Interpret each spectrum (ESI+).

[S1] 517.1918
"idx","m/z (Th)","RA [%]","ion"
"1","121.1015","8","C9H13+"
"2","133.0882","8",""
"3","204.8751","8",""
"4","218.9985","9","C3H7O11+"
"5","291.0572","7",""
"6","297.1508","9","C16H25O3S+"
"7","332.7904","8",""
"8","348.9622","7",""
"9","400.1374","10",""
"10","410.0367","14",""
"11","426.9905","7",""
"12","437.2365","100","C18H38NaO10+ (loss of SO3)"
"13","438.2350","17",""
"14","440.2492","8",""
"15","456.0375","8",""
"16","476.9338","9",""
"17","478.8845","9",""
"18","479.9094","10",""
What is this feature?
Best ion formula, uncertain: C18H38NaO13S+. Another ion of the same compound would help confirm this. (p = 0.69). RT 145 s.

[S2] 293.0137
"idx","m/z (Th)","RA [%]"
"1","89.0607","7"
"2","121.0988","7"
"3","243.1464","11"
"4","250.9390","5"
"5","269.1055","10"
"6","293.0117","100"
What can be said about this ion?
Ion formula C9H10N4NaO2S2+; adduct and structure open. Another ion of the same compound would help confirm this. RT 152 s.

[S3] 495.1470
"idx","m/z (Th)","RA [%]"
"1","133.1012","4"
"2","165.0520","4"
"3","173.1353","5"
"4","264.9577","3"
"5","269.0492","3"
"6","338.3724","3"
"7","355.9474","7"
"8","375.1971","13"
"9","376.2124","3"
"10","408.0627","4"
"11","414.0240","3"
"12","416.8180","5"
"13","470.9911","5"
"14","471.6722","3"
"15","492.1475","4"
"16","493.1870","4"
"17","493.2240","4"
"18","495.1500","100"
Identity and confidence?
Fragments with one fitting formula: 133.1012 C10H13+. Formula: undetermined. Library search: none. RT 137 s.

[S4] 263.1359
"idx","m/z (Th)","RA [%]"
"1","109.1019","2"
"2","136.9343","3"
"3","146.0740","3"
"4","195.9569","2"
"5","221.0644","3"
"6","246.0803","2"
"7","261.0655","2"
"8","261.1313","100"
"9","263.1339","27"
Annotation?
Best ion formula, uncertain: C12H20N2NaO3+. Another ion of the same compound would help confirm this. RT 115 s.

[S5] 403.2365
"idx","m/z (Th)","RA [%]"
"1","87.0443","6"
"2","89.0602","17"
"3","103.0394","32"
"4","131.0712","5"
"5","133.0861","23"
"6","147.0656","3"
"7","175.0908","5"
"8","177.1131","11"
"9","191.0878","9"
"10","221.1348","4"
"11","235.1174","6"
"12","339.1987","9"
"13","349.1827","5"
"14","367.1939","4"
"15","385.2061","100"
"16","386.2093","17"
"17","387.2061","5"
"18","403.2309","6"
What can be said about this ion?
Reads as magnesium adduct ion (MgC14H36N4O6Na+). (p = 0.73). RT 153 s.

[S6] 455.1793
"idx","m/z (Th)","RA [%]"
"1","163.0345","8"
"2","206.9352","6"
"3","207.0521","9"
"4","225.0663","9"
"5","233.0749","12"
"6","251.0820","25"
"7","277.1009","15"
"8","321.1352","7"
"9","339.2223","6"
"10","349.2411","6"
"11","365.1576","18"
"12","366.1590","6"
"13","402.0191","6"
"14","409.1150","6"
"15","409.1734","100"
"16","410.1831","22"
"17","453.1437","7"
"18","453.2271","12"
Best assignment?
Losses from the precursor: CH2O2 to 409.1734. Formula candidates: C24H27N2O7+ (score 0.34, explains 77%). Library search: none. RT 150 s.

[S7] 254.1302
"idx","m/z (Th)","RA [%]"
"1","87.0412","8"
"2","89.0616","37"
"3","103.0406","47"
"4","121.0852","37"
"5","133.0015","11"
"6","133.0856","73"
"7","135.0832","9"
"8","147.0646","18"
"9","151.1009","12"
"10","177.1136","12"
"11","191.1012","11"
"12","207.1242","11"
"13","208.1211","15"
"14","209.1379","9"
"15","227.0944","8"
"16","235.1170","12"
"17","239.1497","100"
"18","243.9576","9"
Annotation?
Formula: undetermined. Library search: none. RT 113 s.

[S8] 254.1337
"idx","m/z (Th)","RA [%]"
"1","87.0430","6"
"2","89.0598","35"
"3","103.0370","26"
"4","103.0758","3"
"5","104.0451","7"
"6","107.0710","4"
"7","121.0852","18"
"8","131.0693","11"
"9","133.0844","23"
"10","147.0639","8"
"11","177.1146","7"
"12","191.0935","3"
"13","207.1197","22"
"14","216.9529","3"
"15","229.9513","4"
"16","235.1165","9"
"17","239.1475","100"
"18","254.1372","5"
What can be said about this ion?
Fragments with one fitting formula: 121.0852 C5H13O3+, 89.0598 C4H9O2+, 87.0430 C4H7O2+. Formula: undetermined. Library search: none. RT 115 s.

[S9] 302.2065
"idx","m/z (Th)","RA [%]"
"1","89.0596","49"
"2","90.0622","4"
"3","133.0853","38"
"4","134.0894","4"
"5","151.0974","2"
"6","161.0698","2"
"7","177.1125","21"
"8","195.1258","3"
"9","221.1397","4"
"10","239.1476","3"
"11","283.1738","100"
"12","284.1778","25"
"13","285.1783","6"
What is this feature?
Reads as magnesium adduct ion (MgC16H31O2Na+). (p = 0.53). RT 130 s.

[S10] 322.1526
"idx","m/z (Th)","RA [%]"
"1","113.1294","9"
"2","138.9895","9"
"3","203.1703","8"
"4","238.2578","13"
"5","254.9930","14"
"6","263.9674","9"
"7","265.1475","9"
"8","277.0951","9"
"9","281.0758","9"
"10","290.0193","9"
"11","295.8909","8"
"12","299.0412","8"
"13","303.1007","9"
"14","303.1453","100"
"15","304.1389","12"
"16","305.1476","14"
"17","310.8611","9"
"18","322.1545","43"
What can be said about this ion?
Best ion formula, uncertain: C19H20N3O2+. A better scan would help confirm this. RT 123 s.

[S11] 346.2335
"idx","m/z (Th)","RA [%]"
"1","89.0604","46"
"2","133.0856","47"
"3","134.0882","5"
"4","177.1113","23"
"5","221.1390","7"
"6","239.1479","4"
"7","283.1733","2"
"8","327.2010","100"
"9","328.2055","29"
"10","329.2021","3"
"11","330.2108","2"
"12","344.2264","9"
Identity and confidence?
Tentatively heptaethylene glycol, OCCOCCOCCOCCOCCOCCOCCO (C14H30O8, [M+NH4]+). The selected precursor is its M+2 isotope peak. (p = 0.60). RT 143 s.

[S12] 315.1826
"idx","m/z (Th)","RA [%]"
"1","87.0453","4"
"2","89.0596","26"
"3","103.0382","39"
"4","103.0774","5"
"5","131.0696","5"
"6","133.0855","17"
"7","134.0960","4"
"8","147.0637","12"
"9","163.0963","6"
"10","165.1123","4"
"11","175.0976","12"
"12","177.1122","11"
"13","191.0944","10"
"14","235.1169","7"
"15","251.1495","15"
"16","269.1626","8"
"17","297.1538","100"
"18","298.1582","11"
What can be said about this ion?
Reads as magnesium adduct ion (MgC15H31O3S+). (p = 0.50). RT 131 s.

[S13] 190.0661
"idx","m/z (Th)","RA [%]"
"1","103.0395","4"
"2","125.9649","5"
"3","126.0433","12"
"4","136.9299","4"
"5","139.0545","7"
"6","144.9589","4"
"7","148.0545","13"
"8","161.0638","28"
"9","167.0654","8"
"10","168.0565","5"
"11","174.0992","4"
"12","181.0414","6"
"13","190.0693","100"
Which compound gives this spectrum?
Losses from the precursor: C2H2O to 148.0545. Formula: undetermined. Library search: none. RT 143 s.

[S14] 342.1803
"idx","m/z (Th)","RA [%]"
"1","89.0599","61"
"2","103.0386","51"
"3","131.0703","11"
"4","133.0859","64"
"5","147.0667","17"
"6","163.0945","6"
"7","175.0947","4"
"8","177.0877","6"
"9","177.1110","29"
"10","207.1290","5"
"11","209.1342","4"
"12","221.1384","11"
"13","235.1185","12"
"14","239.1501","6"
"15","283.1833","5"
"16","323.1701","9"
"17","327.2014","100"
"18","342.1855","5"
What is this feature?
Reads as magnesium adduct ion (MgC18H28N3S+). (p = 0.64). RT 144 s.

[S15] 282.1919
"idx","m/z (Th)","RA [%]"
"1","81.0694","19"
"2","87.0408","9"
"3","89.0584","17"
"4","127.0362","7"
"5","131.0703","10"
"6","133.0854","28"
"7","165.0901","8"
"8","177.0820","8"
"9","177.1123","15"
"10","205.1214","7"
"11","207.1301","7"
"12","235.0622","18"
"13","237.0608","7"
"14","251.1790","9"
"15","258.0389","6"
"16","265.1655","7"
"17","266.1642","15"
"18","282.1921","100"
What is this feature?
Best ion formula, uncertain: C12H28NO6+. A better scan would help confirm this. RT 146 s.

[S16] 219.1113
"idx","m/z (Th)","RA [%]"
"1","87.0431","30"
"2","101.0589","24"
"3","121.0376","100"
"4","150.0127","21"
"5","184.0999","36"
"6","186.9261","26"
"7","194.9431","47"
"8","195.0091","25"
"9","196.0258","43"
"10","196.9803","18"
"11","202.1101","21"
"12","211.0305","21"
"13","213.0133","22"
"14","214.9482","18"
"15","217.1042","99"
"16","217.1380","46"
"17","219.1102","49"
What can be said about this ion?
Best ion formula, uncertain: C12H15N2O2+. A better scan would help confirm this. RT 57 s.

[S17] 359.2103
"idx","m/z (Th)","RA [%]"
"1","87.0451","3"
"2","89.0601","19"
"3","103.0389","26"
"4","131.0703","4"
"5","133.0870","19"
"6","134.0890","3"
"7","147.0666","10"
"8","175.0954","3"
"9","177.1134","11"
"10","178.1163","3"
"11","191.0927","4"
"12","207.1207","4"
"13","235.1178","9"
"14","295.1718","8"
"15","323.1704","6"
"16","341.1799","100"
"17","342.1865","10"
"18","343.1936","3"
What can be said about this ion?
Reads as magnesium adduct ion (MgC17H35O4S+). (p = 0.81). RT 143 s.

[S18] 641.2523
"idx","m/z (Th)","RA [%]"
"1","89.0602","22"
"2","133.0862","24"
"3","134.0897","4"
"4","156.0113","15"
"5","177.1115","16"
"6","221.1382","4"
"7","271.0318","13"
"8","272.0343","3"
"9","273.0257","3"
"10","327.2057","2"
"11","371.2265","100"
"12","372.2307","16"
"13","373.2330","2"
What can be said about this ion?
Fragments with one fitting formula: 133.0862 C6H13O3+, 89.0602 C4H9O2+. Formula: undetermined. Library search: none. RT 151 s.

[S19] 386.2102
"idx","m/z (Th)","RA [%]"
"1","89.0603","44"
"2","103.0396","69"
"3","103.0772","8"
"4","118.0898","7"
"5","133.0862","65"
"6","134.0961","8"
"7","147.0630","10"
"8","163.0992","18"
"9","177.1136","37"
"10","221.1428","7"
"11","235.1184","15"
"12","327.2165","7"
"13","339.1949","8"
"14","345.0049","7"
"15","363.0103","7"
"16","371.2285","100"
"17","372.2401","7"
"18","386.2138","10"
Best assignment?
Reads as magnesium adduct ion (MgC13H34N2O9+). (p = 0.74). RT 153 s.

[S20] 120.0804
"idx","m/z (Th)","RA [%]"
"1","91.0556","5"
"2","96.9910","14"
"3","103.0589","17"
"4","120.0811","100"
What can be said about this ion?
Best ion formula, uncertain: C8H10N+. A better scan would help confirm this. RT 41 s.

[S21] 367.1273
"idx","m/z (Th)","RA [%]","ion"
"1","121.0618","6",""
"2","142.9403","6",""
"3","163.0310","14",""
"4","181.0995","6",""
"5","207.0511","10",""
"6","211.1382","6",""
"7","233.0723","10",""
"8","247.0884","6",""
"9","251.0760","28",""
"10","252.0873","7","C12H14NO5+"
"11","277.0933","13","C14H15NO5+•"
"12","278.0955","6",""
"13","303.1045","6",""
"14","321.1218","100","C19H17N2O3+ (loss of CH2O2)"
"15","322.1207","11",""
"16","334.1657","6",""
"17","339.2202","6",""
"18","357.2376","13",""
Which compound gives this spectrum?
C20H19N2O5+; most likely C20H18N2O5 as [M+H]+. No structure assigned. A better scan would help confirm this. (p = 0.74). RT 131 s.

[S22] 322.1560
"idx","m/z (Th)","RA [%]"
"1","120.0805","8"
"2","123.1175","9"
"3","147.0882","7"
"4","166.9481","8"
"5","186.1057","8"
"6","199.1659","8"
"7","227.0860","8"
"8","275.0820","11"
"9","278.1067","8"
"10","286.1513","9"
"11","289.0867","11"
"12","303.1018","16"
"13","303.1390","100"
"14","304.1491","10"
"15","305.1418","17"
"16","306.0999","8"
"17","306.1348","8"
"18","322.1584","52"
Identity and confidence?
Best ion formula, uncertain: C19H20N3O2+. A better scan would help confirm this. RT 124 s.

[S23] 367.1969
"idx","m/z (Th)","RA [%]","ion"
"1","87.0447","10","C4H7O2+"
"2","89.0595","100","C4H9O2+"
"3","103.0381","19","C4H7O3+"
"4","107.0709","9","C4H11O3+"
"5","133.0669","7",""
"6","133.0857","20","C6H13O3+"
"7","163.0928","14",""
"8","177.1109","18","C8H17O4+"
"9","204.1027","10",""
"10","215.9591","9",""
"11","221.1342","9",""
"12","223.9306","11",""
"13","229.0375","7",""
"14","312.1175","7",""
"15","327.1279","7",""
"16","333.0216","10",""
"17","344.0057","8",""
"18","344.0548","7",""
What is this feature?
Best ion formula, uncertain: C16H31O9+. (p = 0.79). RT 150 s.

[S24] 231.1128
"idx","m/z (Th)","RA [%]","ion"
"1","130.0636","8",""
"2","141.0712","5",""
"3","142.0644","5","C10H8N+ (loss of C3H7NO2)"
"4","143.0749","20",""
"5","144.0874","6",""
"6","146.0562","13",""
"7","152.0196","4",""
"8","157.8864","6",""
"9","158.0956","100","C11H12N+ (loss of C2H3NO2)"
"10","159.1007","25",""
"11","185.1078","5","C12H13N2+ (loss of CH2O2)"
"12","188.0747","31",""
"13","196.0795","7",""
"14","202.0242","6",""
"15","202.0892","7",""
"16","214.0858","37","C13H12NO2+ (loss of NH3)"
"17","222.0519","5",""
"18","231.1128","69","C13H15N2O2+ precursor"
Which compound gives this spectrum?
[M+H]+ of C13H14N2O2, probably Tetrahydroharman-3-carboxylic acid, CC1NC(C(=O)O)Cc2c1[nH]c1ccccc21. Class: Harmala alkaloids. A better scan would help confirm this. (p = 0.80). RT 135 s.
Ranked candidates for C13H14N2O2 [M+H]+: 0.80 Tetrahydroharman-3-carboxylic acid, CC1NC(C(=O)O)Cc2c1[nH]c1ccccc21; 0.20 something else

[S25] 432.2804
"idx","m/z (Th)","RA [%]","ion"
"1","89.0595","31","C4H9O2+ (*CCOCCO)"
"2","133.0860","35","C6H13O3+ (*CCOCCOCCO)"
"3","134.0892","2",""
"4","177.1115","14","C8H17O4+ (*CCOCCOCCOCCO)"
"5","221.1380","7","C10H21O5+ (*CCOCCOCCOCCOCCO)"
"6","265.1632","3",""
"7","327.2017","4",""
"8","371.2250","3",""
"9","415.2538","100","C18H39O10+ (loss of NH3)"
"10","416.2570","17",""
"11","417.2594","3",""
"12","432.2786","38","C18H42NO10+ precursor"
Which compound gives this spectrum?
[M+NH4]+ of C18H38O10, probably Nonaethylene glycol, OCCOCCOCCOCCOCCOCCOCCOCCOCCO. (p = 0.87). RT 157 s.
Ranked candidates for C18H38O10 [M+NH4]+: 0.87 Nonaethylene glycol, OCCOCCOCCOCCOCCOCCOCCOCCOCCO; 0.13 something else

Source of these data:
Organism: Homo sapiens
Instrument: maXis
Study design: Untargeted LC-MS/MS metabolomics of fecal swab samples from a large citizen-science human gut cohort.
Clinical group: unhealthy (not otherwise specified)
Material: feces
Extract: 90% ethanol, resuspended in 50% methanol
Dataset: AmericanGut3K dataset
